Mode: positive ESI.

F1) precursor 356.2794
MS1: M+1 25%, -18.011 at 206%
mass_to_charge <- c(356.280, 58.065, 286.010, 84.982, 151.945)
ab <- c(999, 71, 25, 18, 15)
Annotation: Best ion formula, uncertain: C20H38NO4+. Retention 2.1 min. CE 23.
Fragment ions: m/z 58.065 C3H8N+; m/z 356.280 precursor

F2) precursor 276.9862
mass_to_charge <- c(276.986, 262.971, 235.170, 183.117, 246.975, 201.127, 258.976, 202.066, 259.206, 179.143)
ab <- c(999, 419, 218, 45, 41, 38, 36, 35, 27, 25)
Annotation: Likely inorganic or metal-containing ion. A better scan would help confirm this. The spectrum may be mixed. Retention 2.1 min. CE 23.

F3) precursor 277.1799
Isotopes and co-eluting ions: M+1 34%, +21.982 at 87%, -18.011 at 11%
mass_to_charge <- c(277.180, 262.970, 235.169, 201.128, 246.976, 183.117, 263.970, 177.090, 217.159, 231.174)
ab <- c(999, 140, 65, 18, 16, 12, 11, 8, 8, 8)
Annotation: Best ion formula, uncertain: C17H25O3+. A better scan would help confirm this. Retention 2.1 min. CE 23.

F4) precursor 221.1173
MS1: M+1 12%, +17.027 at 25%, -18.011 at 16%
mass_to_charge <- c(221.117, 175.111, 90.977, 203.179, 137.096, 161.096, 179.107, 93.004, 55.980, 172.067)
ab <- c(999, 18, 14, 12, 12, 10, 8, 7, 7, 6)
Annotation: Best ion formula, uncertain: C13H17O3+. Retention 2.1 min. CE 23.
Fragment ions: m/z 137.096 C9H13O+; m/z 161.096 C11H13O+; m/z 175.111 C12H15O+; m/z 179.107 C11H15O2+; m/z 221.117 precursor
Possible structures for C13H16O3 [M+H]+ (probability): 12% 1,2-diethyl-4-oxatricyclo[5.2.1.02,6]dec-8-ene-3,5-dione, CCC12C=CC(C1)C1C(=O)OC(=O)C12CC; 88% something else

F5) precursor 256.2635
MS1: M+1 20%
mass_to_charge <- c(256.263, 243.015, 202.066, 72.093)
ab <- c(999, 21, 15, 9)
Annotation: Best ion formula, uncertain: C16H34NO+. A better scan would help confirm this. Retention 2.1 min. CE 23.

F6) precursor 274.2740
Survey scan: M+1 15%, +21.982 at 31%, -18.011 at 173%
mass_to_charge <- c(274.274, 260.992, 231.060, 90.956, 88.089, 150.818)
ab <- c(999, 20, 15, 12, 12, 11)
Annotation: Best ion formula, uncertain: C16H36NO2+. Retention 2.1 min. CE 23.

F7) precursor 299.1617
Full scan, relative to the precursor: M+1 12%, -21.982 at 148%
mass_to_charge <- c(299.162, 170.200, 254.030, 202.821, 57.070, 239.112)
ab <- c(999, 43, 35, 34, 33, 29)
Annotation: Best ion formula, uncertain: C17H24NaO3+. This ion alone may not settle the call. Retention 2.1 min. CE 23.

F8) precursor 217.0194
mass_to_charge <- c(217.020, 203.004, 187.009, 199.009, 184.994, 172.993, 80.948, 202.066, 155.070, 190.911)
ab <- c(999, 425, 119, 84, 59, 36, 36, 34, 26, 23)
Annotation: Ranked ion formulas (unconfirmed): C8H10ClN2OS+ (61% of fragment height); C7H10N2O2PS+ (61% of fragment height). If right, neutral C8H9ClN2OS, [M+H]+. If C8H10ClN2OS+: fragments: 203.004 C7H8ClN2OS+, 199.009 C8H8ClN2S+, 187.009 C7H8ClN2S+, 184.994 C7H6ClN2S+, 172.993 C6H6ClN2S+. Losses from the precursor: H2O to 199.009, CH2O to 187.009, CH4O to 184.994. Retention 2.1 min. CE 23.

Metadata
Sample origin: Homo sapiens
Instrument: Thermo Orbitrap Exploris 240
Treatment: mock infection
Strain: HFF-hTERT fibroblasts
Material: cultured fibroblast cells
Time: 72 hours post infection
Run details: infection status: Uninfected
Project: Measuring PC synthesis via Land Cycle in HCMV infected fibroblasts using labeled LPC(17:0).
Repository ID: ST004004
